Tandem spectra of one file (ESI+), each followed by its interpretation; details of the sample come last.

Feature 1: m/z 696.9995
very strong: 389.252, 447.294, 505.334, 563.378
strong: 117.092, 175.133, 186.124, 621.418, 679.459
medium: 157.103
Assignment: Small ions: 117.092 C6H13O2+. RT 9.5 min.

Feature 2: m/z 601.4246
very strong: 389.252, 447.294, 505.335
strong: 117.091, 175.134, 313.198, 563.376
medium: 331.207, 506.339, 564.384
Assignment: Unassigned. RT 8.9 min.

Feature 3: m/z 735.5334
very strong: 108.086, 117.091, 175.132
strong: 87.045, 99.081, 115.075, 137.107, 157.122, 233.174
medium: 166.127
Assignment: Small ions: 99.081 C6H11O+, 87.045 C4H7O2+. RT 9.9 min.

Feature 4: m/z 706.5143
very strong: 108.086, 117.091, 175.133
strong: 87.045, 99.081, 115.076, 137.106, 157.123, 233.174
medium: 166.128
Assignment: Small ions: 99.081 C6H11O+, 87.045 C4H7O2+. RT 9.7 min.

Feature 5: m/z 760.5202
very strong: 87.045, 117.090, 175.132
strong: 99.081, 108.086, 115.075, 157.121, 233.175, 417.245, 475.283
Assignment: Small ions: 99.081 C6H11O+. RT 10.2 min.

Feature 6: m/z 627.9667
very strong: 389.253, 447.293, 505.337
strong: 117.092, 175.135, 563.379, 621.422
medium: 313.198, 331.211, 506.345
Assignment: Small ions: 117.092 C6H13O2+. RT 9.1 min.

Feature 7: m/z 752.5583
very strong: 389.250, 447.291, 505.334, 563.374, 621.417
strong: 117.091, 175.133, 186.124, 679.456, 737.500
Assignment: Unknown. RT 9.9 min.

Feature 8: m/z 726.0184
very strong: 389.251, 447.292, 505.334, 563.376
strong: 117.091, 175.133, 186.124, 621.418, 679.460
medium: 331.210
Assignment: Small ions: 117.091 C6H13O2+. RT 9.7 min.

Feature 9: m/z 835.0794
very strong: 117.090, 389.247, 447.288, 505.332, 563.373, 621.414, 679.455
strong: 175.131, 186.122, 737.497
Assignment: Unknown. RT 10.3 min.

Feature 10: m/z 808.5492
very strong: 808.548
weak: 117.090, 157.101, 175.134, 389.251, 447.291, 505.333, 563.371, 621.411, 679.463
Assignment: Small ions: 157.101 C12H13+. RT 10.0 min.

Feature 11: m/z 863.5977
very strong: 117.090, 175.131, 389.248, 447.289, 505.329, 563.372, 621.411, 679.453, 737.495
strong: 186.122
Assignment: Not annotated. RT 10.5 min.

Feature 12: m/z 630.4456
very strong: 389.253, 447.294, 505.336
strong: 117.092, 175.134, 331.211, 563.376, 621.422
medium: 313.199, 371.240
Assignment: Small ions: 117.092 C6H13O2+. RT 9.1 min.

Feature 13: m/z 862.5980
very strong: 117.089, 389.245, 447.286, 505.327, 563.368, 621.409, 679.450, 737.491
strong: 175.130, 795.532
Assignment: Unknown. RT 10.7 min.

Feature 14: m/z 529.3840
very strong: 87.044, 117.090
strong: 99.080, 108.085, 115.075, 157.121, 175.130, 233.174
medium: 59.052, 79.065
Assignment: Small ions: 87.044 C4H7O2+. RT 10.3 min.

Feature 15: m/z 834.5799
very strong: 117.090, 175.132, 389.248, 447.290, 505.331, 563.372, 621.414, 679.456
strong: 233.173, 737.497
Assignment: No confident match or formula. RT 10.4 min.

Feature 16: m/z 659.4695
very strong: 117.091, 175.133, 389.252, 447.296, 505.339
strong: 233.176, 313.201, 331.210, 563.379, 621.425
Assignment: Unknown. RT 9.2 min.

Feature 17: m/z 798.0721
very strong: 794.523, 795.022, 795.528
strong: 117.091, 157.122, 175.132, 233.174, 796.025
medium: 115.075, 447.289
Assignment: Not annotated. RT 10.1 min.

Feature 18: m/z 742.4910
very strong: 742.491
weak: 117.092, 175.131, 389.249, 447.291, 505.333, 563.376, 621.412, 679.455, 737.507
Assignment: Small ions: 117.092 C6H13O2+. RT 10.0 min.

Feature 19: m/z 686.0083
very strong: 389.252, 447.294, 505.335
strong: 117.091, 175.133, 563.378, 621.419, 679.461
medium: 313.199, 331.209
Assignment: Small ions: 117.091 C6H13O2+. RT 9.5 min.

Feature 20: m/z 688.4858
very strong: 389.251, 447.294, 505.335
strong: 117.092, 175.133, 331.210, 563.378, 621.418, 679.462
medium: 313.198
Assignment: Small ions: 117.092 C6H13O2+. RT 9.5 min.

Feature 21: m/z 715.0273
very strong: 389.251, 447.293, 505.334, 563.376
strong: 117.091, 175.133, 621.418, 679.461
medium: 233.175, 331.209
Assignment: Small ions: 117.091 C6H13O2+. RT 9.7 min.

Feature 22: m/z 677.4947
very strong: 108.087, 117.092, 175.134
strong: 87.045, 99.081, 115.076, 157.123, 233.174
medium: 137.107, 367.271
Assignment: Small ions: 157.123 C9H17O2+, 117.092 C6H13O2+, 115.076 C6H11O2+, 99.081 C6H11O+. RT 9.5 min.

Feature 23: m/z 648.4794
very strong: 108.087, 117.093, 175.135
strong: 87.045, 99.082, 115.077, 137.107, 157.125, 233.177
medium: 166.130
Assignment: Small ions: 137.107 C8H13N2+. RT 9.3 min.

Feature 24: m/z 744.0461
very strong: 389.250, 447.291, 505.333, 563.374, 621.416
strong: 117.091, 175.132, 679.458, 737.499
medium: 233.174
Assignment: Not annotated. RT 9.9 min.

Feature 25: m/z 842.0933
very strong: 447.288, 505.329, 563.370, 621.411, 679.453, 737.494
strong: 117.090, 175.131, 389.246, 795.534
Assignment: Not annotated. RT 10.5 min.

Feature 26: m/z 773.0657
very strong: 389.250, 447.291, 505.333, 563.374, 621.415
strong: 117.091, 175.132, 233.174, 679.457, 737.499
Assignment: No annotation. RT 10.0 min.

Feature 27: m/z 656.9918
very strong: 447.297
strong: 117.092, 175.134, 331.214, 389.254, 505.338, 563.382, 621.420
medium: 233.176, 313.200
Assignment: No annotation. RT 9.3 min.

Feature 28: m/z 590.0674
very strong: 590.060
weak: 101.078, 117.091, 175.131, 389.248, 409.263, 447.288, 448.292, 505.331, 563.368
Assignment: Not annotated. RT 10.6 min.

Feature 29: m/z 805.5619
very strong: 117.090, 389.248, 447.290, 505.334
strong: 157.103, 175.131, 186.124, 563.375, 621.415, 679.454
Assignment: Not annotated. RT 10.1 min.

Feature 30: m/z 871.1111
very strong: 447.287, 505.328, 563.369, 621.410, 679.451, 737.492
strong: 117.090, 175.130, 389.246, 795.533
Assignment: No confident match or formula. RT 10.7 min.

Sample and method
Source given for the study: food fermentation metagenome
Instrument: maXis
Preparation in this study: Standard ethanol extraction; C18 reversed-phase UHPLC, Bruker maXis Impact QTOF, positive polarity LC-MS/MS.
Sample metadata: method: C18 RP-UHPLC, positive polarity, maXis Impact; extract: ethanol; material: European Ale Yeast; food category: Yeast
Data set: GFOP - Food - Plate18 fermentedLQ
